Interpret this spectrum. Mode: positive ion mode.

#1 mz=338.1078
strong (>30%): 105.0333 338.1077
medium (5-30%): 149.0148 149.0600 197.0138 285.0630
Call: [M+Na]+ of C18H18O5, probably Diethylene glycol dibenzoate, O=C(OCCOCCOC(=O)c1ccccc1)c1ccccc1. The selected precursor is its M+1 isotope peak. (p = 0.72). tR 3.2 min.

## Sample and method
Organism or sample type: Homo sapiens
MS platform: maXis
Preparation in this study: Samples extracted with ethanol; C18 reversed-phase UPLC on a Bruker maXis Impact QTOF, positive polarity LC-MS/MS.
Method: C18 RP-UPLC maXis Impact positive mode
Clinical group: healthy late preterm infant
Material: feces
